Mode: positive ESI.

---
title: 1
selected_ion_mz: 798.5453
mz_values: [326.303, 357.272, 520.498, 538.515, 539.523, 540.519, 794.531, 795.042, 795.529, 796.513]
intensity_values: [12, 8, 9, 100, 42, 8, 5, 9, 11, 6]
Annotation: Best ion formula, uncertain: C40H81NO12P+. A better scan would help confirm this. RT = 715 s

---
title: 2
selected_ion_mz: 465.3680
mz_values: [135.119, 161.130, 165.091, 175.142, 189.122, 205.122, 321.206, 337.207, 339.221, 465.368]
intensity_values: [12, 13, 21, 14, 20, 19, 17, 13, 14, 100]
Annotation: Tentatively Betulin, C=C(C)C1CCC2(CO)CCC3(C)C(CCC4C5(C)CCC(O)C(C)(C)C5CCC43C)C12 (C30H50O2, [M+Na]+). RT = 717 s

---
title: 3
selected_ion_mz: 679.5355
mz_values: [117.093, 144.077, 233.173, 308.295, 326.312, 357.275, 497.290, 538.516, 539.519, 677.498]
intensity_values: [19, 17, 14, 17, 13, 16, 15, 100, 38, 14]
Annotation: Best ion formula, uncertain: C36H76N2O7P+. RT = 717 s.
Peaks: 538.516: C34H68NO3+ loss of C2H8NO4P; 357.275: C19H37N2O4+; 308.295: C20H38NO+

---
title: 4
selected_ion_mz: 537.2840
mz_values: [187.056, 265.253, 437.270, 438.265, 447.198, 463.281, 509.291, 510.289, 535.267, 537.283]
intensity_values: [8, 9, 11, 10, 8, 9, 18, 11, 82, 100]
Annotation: Best ion formula, uncertain: C33H37N4O3+. RT = 721 s

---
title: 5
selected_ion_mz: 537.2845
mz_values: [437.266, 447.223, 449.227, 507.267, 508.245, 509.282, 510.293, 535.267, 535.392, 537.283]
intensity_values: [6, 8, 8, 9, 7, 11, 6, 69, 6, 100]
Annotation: Best ion formula, uncertain: C33H37N4O3+. RT = 722 s

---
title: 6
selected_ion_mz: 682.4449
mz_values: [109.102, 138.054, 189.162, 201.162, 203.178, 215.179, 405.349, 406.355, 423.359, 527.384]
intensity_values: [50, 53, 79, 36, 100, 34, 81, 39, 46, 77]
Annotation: Unassigned. RT = 724 s

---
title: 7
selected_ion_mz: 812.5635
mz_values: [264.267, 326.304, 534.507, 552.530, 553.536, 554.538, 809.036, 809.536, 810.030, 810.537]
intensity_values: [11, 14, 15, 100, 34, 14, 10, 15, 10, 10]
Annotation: Best ion formula, uncertain: C41H83NO12P+. RT = 730 s

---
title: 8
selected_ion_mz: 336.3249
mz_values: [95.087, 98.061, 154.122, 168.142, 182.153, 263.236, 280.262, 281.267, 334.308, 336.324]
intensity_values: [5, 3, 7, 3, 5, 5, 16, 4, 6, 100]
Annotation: Best ion formula, uncertain: C22H42NO+. RT = 731 s

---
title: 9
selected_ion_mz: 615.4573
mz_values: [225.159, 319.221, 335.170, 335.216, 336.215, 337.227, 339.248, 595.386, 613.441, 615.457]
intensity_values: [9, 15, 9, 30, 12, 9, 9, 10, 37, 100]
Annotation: Ranked ion formulas (unconfirmed): C33H63N2O8+, score 0.09. RT = 735 s

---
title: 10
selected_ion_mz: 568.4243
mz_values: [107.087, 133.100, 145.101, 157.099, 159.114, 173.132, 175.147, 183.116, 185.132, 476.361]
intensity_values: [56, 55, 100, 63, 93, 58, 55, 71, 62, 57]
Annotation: Fragments with one fitting formula: 173.132 C13H17+, 145.101 C11H13+. RT = 736 s

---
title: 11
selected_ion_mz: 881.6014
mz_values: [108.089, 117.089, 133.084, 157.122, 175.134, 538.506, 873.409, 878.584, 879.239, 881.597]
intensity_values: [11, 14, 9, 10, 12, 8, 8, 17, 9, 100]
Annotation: Best ion formula, uncertain: C48H86N2O10P+. This ion alone may not settle the call. RT = 752 s

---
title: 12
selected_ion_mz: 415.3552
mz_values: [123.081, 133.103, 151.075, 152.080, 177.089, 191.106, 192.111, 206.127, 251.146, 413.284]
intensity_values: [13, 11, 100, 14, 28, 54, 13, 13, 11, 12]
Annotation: Best ion formula, uncertain: C28H47O2+. Likely class: Prenol lipids. RT = 755 s.
Structure candidates for C28H46O2 [M+H]+, most likely first: CC(C)=CCCC(C)CCCC(C)CCCC1(C)CCc2cc(O)c(C)c(C)c2O1 0.14; CC(=CCCC1(C)CCc2cc(O)c(C)c(C)c2O1)CCCC(C)CCCC(C)C 0.13; CC(=CCCC(C)CCCC1(C)CCc2cc(O)c(C)c(C)c2O1)CCCC(C)C 0.08; CC(=CCCC(C)CCCC1(C)CCc2c(C)c(O)cc(C)c2O1)CCCC(C)C 0.07; CC(C)=CCCC(C)CCCC(C)CCCC1(C)CCc2c(C)c(O)cc(C)c2O1 0.07; other 0.51
Peaks: 191.106: C12H15O2+; 151.075: C9H11O2+; 123.081: C8H11O+

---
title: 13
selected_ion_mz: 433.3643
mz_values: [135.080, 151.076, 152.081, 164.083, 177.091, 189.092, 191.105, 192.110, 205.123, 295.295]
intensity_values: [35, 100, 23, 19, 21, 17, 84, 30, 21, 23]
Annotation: Best ion formula, uncertain: C28H49O3+. RT = 755 s.
Structure candidates for C28H48O3 [M+H]+, most likely first: 13'-Hydroxy-gamma-tocopherol, Cc1c(O)cc2c(c1C)OC(C)(CCCC(C)CCCC(C)CCCC(C)CO)CC2 0.10; Cc1c(O)cc2c(c1C)OC(C)(CCCC(C)CCCC(C)CCCC(C)C)C(O)C2 (in silico) 0.03; Cc1cc(O)c(C)c2c1OC(C)(CCCC(C)CCCC(C)CCCC(C)CO)CC2 (in silico) 0.03; other 0.84
Peaks: 205.123: C13H17O2+; 191.105: C12H15O2+; 189.092: C12H13O2+; 177.091: C11H13O2+; 164.083: C10H12O2+•; 151.076: C9H11O2+; 135.080: C9H11O+

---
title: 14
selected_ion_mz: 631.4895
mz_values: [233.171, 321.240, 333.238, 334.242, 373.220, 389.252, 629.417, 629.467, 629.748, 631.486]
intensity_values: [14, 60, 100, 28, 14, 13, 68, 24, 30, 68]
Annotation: Best ion formula, uncertain: C37H68NaO6+. A better scan would help confirm this. RT = 757 s

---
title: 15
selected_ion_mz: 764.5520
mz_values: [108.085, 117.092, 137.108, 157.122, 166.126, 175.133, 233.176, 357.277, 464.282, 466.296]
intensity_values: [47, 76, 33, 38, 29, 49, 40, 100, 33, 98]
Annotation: Fragments with one fitting formula: 157.122 C9H17O2+, 137.108 C8H13N2+. RT = 758 s

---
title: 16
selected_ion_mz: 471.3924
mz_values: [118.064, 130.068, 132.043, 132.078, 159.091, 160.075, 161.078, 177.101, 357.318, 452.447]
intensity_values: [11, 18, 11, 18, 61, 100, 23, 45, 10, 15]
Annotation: Tentatively N-arachinoyl-5-hydroxytryptamide, CCCCCCCCCCCCCCCCCCCC(=O)NCCc1c[nH]c2ccc(O)cc12 or a related isomer (C30H50N2O2, [M+H]+). Likely class: Indoles and derivatives. RT = 760 s.
Structure candidates for C30H50N2O2 [M+H]+, most likely first: N-arachinoyl-5-hydroxytryptamide, CCCCCCCCCCCCCCCCCCCC(=O)NCCc1c[nH]c2ccc(O)cc12 0.52; other 0.48
Peaks: 160.075: C10H10NO+; 159.091: C10H11N2+

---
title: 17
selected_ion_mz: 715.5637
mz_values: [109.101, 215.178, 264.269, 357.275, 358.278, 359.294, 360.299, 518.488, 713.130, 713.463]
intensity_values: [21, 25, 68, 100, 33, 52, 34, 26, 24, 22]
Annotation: Best ion formula, uncertain: C48H75O4+. This ion alone may not settle the call. Much of the strong signal is not assigned to this ion. RT = 762 s

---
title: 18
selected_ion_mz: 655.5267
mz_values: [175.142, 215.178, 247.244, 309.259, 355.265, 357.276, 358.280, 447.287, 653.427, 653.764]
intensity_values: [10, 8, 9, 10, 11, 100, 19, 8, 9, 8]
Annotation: Tentatively CCCCCC=CCC=CCCCCCCCC(=O)OC1CCC2(C)C(CCC3C2CC(O)C2(C)C(C(C)CCC(=O)O)CCC32)C1 or a related isomer (C42H70O5, [M+H]+). A better scan would help confirm this. RT = 770 s.
Structure candidates for C42H70O5 [M+H]+, most likely first: CCCCCC=CCC=CCCCCCCCC(=O)OC1CCC2(C)C(CCC3C2CC(O)C2(C)C(C(C)CCC(=O)O)CCC32)C1 0.35; other 0.65
Peaks: 357.276: C24H37O2+; 215.178: C16H23+

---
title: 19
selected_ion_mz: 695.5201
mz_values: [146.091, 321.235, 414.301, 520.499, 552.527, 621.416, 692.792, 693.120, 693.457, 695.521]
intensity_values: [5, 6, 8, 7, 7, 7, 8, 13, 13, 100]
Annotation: Ion formula C42H72NaO6+; adduct and structure open. This ion alone may not settle the call. RT = 771 s

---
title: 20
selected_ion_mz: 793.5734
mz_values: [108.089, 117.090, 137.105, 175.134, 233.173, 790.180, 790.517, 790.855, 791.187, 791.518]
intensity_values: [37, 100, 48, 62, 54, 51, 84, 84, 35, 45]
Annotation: Best ion formula, uncertain: C46H82O8P+. This ion alone may not settle the call. Much of the strong signal is not assigned to this ion. RT = 773 s

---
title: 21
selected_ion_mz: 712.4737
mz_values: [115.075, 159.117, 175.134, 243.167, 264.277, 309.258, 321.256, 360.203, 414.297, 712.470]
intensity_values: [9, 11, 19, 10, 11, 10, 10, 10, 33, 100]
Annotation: Fragments with one fitting formula: 159.117 C12H15+, 115.075 C6H11O2+. RT = 775 s

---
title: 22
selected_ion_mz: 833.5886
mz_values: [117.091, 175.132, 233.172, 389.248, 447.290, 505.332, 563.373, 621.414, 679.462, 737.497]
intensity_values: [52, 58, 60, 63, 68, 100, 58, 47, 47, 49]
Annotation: Fragments with one fitting formula: 117.091 C6H13O2+. RT = 781 s

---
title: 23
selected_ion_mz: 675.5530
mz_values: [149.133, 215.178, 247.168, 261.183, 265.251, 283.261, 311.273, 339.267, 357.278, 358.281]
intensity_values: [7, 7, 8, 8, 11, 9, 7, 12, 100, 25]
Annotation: Ion C42H75O6+, likely [M+H]+ of C42H74O6; structure open. Likely class: Steroids and steroid derivatives. RT = 784 s.
Structure candidates for C42H74O6 [M+H]+, most likely first: CCCCCCC(O)CCCCCCCCCCC(=O)OC1CCC2(C)C(CCC3C2CC(O)C2(C)C(C(C)CCC(=O)O)CCC32)C1 (in silico) 0.08; CCCCCCC(O)CCCCCCCCCCC(=O)OC1CCC2(C)C(C1)CC(O)C1C2CCC2(C)C(C(C)CCC(=O)O)CCC12 (in silico) 0.06; other 0.86
Peaks: 357.278: C24H37O2+; 339.267: C24H35O+; 311.273: C23H35+; 261.183: C17H25O2+; 247.168: C16H23O2+; 215.178: C16H23+; 149.133: C11H17+

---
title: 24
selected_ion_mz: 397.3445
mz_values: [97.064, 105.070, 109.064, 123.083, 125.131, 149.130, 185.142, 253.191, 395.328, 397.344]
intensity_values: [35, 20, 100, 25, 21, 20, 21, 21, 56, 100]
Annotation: Best ion formula, uncertain: C28H45O+. Much of the strong signal is not assigned to this ion. RT = 792 s

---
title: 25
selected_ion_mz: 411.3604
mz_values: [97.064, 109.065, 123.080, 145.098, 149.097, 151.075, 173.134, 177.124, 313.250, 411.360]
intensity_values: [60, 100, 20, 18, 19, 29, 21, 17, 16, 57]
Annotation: Best ion formula, uncertain: C29H47O+. Likely class: Steroids and steroid derivatives. RT = 795 s.
Structure candidates for C29H46O [M+H]+, most likely first: Stigmasta-4,22-dien-3-one, CCC(C=CC(C)C1CCC2C3CCC4=CC(=O)CCC4(C)C3CCC12C)C(C)C 0.14; CC=C(CCC(C)C1CCC2C3CCC4=CC(=O)CCC4(C)C3CCC12C)C(C)C 0.08; CCC(C=CC(C)C1CCC2C3CC(=O)C45CC4CCC5(C)C3CCC12C)C(C)C 0.07; CCC(=CCC(C)C)C(C)C1CCC2C3CCC4=CC(=O)CCC4(C)C3CCC12C 0.06; C=C(CCC(C)C1CCC2C3CCC4=CC(=O)CCC4(C)C3CCC12C)C(C)(C)C 0.05; other 0.60
Peaks: 411.360: C29H47O+ precursor; 123.080: C8H11O+; 109.065: C7H9O+; 97.064: C6H9O+

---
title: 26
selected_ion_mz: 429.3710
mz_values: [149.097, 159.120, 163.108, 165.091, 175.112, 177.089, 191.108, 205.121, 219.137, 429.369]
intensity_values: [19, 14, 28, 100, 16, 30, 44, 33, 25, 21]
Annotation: Best ion formula, uncertain: C29H49O2+. Likely class: Prenol lipids. A better scan would help confirm this. RT = 795 s.
Structure candidates for C29H48O2 [M+H]+, most likely first: C=C(C)CCCC(C)CCCC(C)CCCC1(C)CCc2c(C)c(O)c(C)c(C)c2O1 0.30; C=C(C)C(CCC(C)CCCC(C)C)CCC1(C)CCc2c(C)c(O)c(C)c(C)c2O1 0.04; other 0.66
Peaks: 429.369: C29H49O2+ precursor; 219.137: C14H19O2+; 205.121: C13H17O2+; 175.112: C12H15O+; 165.091: C10H13O2+; 149.097: C10H13O+

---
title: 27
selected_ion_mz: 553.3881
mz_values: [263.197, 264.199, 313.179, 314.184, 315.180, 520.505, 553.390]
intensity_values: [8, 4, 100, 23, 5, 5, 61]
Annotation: Tentatively CCCCCCCCCCCCOC(=O)CCSCCC(=O)OCCCCCCC(O)CCCCC or a related isomer (C30H58O5S, [M+Na]+). This ion alone may not settle the call. RT = 798 s.
Peaks: 553.390: C30H58NaO5S+ precursor; 313.179: C15H30NaO3S+; 263.197: C15H28NaO2+

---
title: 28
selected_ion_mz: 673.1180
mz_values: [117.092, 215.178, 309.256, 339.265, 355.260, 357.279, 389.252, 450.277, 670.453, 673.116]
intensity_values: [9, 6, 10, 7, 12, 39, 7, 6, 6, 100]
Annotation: Fragments with one fitting formula: 117.092 C6H13O2+. RT = 799 s

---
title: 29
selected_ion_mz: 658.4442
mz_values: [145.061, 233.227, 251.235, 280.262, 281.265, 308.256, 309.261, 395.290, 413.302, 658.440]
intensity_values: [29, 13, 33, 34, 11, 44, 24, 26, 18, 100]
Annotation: Not annotated. RT = 801 s

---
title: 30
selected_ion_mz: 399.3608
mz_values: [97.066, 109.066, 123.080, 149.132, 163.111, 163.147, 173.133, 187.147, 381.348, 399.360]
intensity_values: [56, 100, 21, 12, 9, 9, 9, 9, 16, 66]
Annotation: Ion formula C28H47O+; adduct and structure open. A better scan would help confirm this. RT = 801 s

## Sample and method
Source: Homo sapiens
Instrument: maXis
This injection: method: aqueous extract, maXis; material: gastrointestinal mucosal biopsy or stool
Dataset: Human dataset
Accession: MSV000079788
